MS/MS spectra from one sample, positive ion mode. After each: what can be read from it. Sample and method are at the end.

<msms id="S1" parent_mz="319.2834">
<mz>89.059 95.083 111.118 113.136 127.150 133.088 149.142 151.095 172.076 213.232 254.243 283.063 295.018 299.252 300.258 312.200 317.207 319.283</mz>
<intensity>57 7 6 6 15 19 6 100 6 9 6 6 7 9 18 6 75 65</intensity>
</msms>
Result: Likely formula C18H38O4 ([M+H]+, ion C18H39O4+). Eluted at 6.7 min.
Chance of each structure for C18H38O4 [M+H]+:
Triethylene Glycol Monododecyl Ether, CCCCCCCCCCCCOCCOCCOCCO 0.18
something else 0.82
Fragment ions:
111.118 C8H15+
151.095 C6H15O4+
319.283 C18H39O4+ precursor

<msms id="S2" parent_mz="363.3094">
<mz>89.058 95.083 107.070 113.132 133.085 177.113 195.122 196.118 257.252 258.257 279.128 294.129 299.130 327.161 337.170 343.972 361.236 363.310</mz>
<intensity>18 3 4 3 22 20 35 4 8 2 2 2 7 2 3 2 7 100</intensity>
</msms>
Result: Tentatively 3,6,9,12-Tetraoxatetracosan-1-ol, CCCCCCCCCCCCOCCOCCOCCOCCO or a related isomer (C20H42O5, [M+H]+). This scan alone may not settle the call. Eluted at 6.7 min.
Chance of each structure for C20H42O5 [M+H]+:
3,6,9,12-Tetraoxatetracosan-1-ol, CCCCCCCCCCCCOCCOCCOCCOCCO 0.36
2-[2-[2-[2-(3-methylundecoxy)ethoxy]ethoxy]ethoxy]ethanol, CCCCCCCCC(C)CCOCCOCCOCCOCCO 0.04
2-[2-[2-[2-(2-methylundecoxy)ethoxy]ethoxy]ethoxy]ethanol, CCCCCCCCCC(C)COCCOCCOCCOCCO 0.03
something else 0.57
Fragment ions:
107.070 C4H11O3+
113.132 C8H17+
195.122 C8H19O5+
363.310 C20H43O5+ precursor

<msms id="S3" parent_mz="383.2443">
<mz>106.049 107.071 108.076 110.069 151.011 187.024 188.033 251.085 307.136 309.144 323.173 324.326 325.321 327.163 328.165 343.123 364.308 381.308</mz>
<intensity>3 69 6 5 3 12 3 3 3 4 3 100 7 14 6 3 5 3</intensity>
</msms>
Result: Ion formula C18H39O6S+; adduct and structure open. This scan alone may not settle the call. Some main peaks are unassigned, so the spectrum may be mixed. Eluted at 6.7 min.

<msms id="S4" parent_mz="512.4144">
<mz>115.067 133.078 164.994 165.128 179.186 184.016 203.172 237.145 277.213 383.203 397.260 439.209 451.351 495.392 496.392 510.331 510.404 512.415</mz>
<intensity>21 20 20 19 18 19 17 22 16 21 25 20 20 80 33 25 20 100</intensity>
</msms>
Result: Ion formula C26H58NO8+; adduct and structure open. This scan alone may not settle the call. Eluted at 6.7 min.

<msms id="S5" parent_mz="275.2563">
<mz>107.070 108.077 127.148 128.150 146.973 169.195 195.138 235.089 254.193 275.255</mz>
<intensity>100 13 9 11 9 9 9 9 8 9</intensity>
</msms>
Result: Tentatively 2-(2-dodecoxyethoxy)ethanol, CCCCCCCCCCCCOCCOCCO or a related isomer (C16H34O3, [M+H]+). This scan alone may not settle the call. Eluted at 6.7 min.
Chance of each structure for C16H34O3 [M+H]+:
2-(2-dodecoxyethoxy)ethanol, CCCCCCCCCCCCOCCOCCO 0.61
something else 0.39
Fragment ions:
107.070 C4H11O3+
127.148 C9H19+
169.195 C12H25+
275.255 C16H35O3+ precursor

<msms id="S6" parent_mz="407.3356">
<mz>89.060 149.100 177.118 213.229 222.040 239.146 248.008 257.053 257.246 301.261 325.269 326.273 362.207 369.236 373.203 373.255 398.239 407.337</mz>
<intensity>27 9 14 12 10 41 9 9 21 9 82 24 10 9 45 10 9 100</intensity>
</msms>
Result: Tentative composition C22H47O6+. Eluted at 6.7 min.

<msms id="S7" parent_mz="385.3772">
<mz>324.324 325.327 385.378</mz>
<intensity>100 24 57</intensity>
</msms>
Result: Likely formula C23H48N2O2 ([M+H]+, ion C23H49N2O2+). Eluted at 6.7 min.
Chance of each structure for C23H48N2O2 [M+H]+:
N,N-dimethyl-3-(octadecanoylamino)propan-1-amine oxide, CCCCCCCCCCCCCCCCCC(=O)NCCC[N+](C)(C)[O-] 0.13
N-[3-(2-hydroxyethylamino)propyl]octadecanamide, CCCCCCCCCCCCCCCCCC(=O)NCCCNCCO 0.05
CC(C)CCCCCCCCCCCCCCC(=O)NCCC[N+](C)(C)[O-] 0.04
something else 0.78
Fragment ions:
324.324 C21H42NO+
385.378 C23H49N2O2+ precursor

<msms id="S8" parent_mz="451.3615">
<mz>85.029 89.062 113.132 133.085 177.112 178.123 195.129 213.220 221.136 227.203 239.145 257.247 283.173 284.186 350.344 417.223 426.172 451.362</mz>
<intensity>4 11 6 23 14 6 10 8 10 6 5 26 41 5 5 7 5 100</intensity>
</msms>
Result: Likely formula C24H50O7 ([M+H]+, ion C24H51O7+). Eluted at 6.7 min.
Chance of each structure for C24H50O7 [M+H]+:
Hexaethylene glycol monododecyl ether, CCCCCCCCCCCCOCCOCCOCCOCCOCCOCCO 0.30
CCCCCCCCOCCOCCOCCOCCOCCOCCCCCCO 0.07
CCCCCCCOCCOCCOCCOCCOCCOCCOCCCCC 0.06
CCCCCCOCCOCCOCCOCCOCCOCCOCCCCCC 0.05
CCCCCCCCOCCOCCOCCOCCOCCOCCOCCCC 0.04
something else 0.48
Fragment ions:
85.029 C4H5O2+
113.132 C8H17+
213.220 C14H29O+
257.247 C16H33O2+
283.173 C12H27O7+
451.362 C24H51O7+ precursor

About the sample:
Source: Homo sapiens
MS platform: maXis
Preparation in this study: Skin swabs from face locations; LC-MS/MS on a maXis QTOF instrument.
Material: facial skin swab
Time: day 14, 88 hours after use
Treatment: Colgate facial cleanser
Study: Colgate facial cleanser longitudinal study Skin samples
Tags: Facial cleanser, skin, temporal
